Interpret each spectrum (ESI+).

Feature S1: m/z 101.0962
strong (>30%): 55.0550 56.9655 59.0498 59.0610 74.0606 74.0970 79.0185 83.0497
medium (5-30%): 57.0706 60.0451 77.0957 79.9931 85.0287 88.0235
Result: Tentative composition C6H13O+. This scan alone may not settle the call. Much of the strong signal is not assigned to this ion. Retention time: 8.3 min.

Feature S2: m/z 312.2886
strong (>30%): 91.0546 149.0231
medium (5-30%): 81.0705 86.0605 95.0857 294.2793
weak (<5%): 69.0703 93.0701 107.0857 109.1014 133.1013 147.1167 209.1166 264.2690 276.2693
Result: Composition C19H38NO2+; not identified further. This scan alone may not settle the call. Estimated probability 0.95. Retention time: 8.4 min.
Annotated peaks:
- 69.0703 = C5H9+
- 81.0705 = C6H9+
- 86.0605 = C4H8NO+
- 91.0546 = C7H7+
- 95.0857 = C7H11+
- 133.1013 = C10H13+
- 294.2793 = C19H36NO+ (loss of H2O)

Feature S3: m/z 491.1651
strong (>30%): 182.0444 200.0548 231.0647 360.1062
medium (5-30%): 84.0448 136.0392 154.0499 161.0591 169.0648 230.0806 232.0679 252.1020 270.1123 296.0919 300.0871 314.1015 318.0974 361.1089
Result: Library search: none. Candidate ion formulas, none certain: C23H27N2O10+ (score 0.40, explains 96%). Small ions: 154.0499 C7H8NO3+, 84.0448 C4H6NO+. Retention time: 8.4 min.

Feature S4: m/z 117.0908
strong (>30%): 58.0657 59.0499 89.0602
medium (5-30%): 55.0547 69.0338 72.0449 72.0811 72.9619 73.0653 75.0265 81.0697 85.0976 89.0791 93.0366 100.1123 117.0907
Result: Tentative composition C6H13O2+. Estimated probability 0.76. Retention time: 8.4 min.
Annotated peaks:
- 55.0547 = C4H7+ (loss of C2H6O2)
- 59.0499 = C3H7O+ (loss of C3H6O)
- 69.0338 = C4H5O+ (loss of C2H8O)
- 73.0653 = C4H9O+ (loss of C2H4O)
- 81.0697 = C6H9+ (loss of 2 H2O)
- 89.0602 = C4H9O2+ (loss of C2H4)
- 117.0907 = C6H13O2+ (precursor)

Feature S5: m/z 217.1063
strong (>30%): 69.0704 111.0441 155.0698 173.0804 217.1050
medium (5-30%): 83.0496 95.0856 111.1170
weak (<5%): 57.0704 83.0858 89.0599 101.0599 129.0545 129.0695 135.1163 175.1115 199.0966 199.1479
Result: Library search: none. Candidate ion formulas, none certain: C10H17O5+ (score 0.84, explains 89%). Top candidate: [M+H]+ of C10H16O5. If C10H17O5+: assigned ions: 199.0966 C10H15O4+, 173.0804 C8H13O4+, 155.0698 C8H11O3+, 129.0545 C6H9O3+, 111.1170 C8H15+, 111.0441 C6H7O2+, 101.0599 C5H9O2+, 95.0856 C7H11+, 89.0599 C4H9O2+, 83.0858 C6H11+, 83.0496 C5H7O+, 69.0704 C5H9+, 57.0704 C4H9+. Retention time: 8.5 min.

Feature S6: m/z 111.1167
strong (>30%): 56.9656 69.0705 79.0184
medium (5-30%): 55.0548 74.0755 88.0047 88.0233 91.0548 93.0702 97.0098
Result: Composition C8H15+; not identified further. This scan alone may not settle the call. Retention time: 8.4 min.

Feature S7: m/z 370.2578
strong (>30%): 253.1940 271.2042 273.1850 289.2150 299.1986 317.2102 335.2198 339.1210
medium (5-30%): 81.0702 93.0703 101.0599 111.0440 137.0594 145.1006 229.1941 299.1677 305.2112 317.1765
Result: Ion C20H36NO5+, likely [M+NH4]+ of C20H32O5; structure open. Class: Prenol lipids. Estimated probability 0.97. Retention time: 8.3 min.
Annotated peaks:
- 81.0702 = C6H9+
- 93.0703 = C7H9+
- 101.0599 = C5H9O2+
- 111.0440 = C6H7O2+
- 137.0594 = C8H9O2+
- 145.1006 = C11H13+
- 229.1941 = C17H25+
- 253.1940 = C19H25+
- 273.1850 = C18H25O2+ (loss of C2H11NO3)
- 289.2150 = C19H29O2+ (loss of CH7NO3)
- 305.2112 = C19H29O3+ (loss of CH7NO2)
- 317.2102 = C20H29O3+ (loss of 2 H2O + NH3)

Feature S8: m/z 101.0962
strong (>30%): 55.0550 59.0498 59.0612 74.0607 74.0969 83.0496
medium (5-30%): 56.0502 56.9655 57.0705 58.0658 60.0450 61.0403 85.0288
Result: Ion C6H13O+, likely [M+H]+ of C6H12O; structure open. Much of the strong signal is not assigned to this ion. Retention time: 8.5 min.

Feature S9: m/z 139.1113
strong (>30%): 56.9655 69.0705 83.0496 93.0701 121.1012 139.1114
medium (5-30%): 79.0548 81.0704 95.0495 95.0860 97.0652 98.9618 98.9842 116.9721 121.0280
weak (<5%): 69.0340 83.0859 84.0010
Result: Composition C9H15O+; not identified further. Estimated probability 1.00. Retention time: 8.5 min.
Annotated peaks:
- 69.0340 = C4H5O+ (loss of C5H10)
- 69.0705 = C5H9+ (loss of C4H6O)
- 79.0548 = C6H7+ (loss of C3H8O)
- 81.0704 = C6H9+ (loss of C3H6O)
- 83.0496 = C5H7O+ (loss of C4H8)
- 83.0859 = C6H11+ (loss of C3H4O)
- 93.0701 = C7H9+ (loss of C2H6O)
- 95.0495 = C6H7O+ (loss of C3H8)
- 95.0860 = C7H11+ (loss of C2H4O)
- 97.0652 = C6H9O+ (loss of C3H6)
- 121.1012 = C9H13+ (loss of H2O)
- 139.1114 = C9H15O+ (precursor)

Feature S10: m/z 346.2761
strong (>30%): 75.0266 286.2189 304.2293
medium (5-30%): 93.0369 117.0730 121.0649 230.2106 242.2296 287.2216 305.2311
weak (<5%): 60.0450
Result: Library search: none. Candidate ion formulas, none certain: C19H40NO2S+ (score 0.23, explains 74%). Neutral losses: C3H6 to 304.2293. Small ions: 121.0649 C8H9O+. Retention time: 8.5 min.

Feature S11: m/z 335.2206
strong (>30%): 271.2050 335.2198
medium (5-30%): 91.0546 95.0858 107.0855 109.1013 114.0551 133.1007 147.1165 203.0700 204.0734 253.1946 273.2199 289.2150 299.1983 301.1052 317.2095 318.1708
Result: Ion C20H31O4+, likely [M+H]+ of C20H30O4; structure open. Estimated probability 0.80. Retention time: 8.5 min.
Annotated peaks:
- 91.0546 = C7H7+
- 95.0858 = C7H11+
- 107.0855 = C8H11+
- 109.1013 = C8H13+
- 133.1007 = C10H13+
- 147.1165 = C11H15+
- 253.1946 = C19H25+ (loss of CH6O4)
- 271.2050 = C19H27O+ (loss of CH2O2 + H2O)
- 273.2199 = C19H29O+ (loss of CH2O3)
- 289.2150 = C19H29O2+ (loss of CH2O2)
- 317.2095 = C20H29O3+ (loss of H2O)
- 335.2198 = C20H31O4+ (precursor)

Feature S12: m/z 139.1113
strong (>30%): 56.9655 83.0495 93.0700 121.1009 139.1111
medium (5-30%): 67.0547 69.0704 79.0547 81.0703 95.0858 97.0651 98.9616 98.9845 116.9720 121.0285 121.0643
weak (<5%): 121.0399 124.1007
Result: Composition C9H15O+; not identified further. Estimated probability 1.00. Retention time: 8.3 min.
Annotated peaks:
- 67.0547 = C5H7+ (loss of C4H8O)
- 69.0704 = C5H9+ (loss of C4H6O)
- 79.0547 = C6H7+ (loss of C3H8O)
- 81.0703 = C6H9+ (loss of C3H6O)
- 83.0495 = C5H7O+ (loss of C4H8)
- 93.0700 = C7H9+ (loss of C2H6O)
- 95.0858 = C7H11+ (loss of C2H4O)
- 97.0651 = C6H9O+ (loss of C3H6)
- 121.1009 = C9H13+ (loss of H2O)
- 139.1111 = C9H15O+ (precursor)

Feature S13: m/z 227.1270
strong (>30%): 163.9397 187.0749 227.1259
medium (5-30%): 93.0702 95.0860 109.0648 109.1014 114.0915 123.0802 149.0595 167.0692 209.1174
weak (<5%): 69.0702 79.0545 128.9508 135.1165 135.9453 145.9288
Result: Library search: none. Formula: undetermined. Neutral losses: H2O to 209.1174. Small ions: 109.1014 C8H13+, 109.0648 C7H9O+, 95.0860 C7H11+, 93.0702 C7H9+. Retention time: 8.3 min.

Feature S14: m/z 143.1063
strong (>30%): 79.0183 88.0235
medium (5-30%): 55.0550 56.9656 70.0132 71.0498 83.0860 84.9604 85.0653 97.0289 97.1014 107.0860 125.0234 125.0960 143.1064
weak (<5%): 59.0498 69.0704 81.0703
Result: Ion C8H15O2+, likely [M+H]+ of C8H14O2; structure open. Much of the strong signal is not assigned to this ion. Retention time: 8.5 min.

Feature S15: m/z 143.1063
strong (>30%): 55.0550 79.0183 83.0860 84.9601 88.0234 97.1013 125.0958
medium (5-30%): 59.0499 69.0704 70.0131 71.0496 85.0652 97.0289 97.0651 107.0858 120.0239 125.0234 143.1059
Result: Ion C8H15O2+, likely [M+H]+ of C8H14O2; structure open. Retention time: 8.4 min.

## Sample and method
The study covers: Bacteria, Fungi
MS platform: Q Exactive Plus
Sample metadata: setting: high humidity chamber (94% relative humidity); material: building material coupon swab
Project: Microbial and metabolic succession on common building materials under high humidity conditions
Keywords: metabolomics, built environment
MassIVE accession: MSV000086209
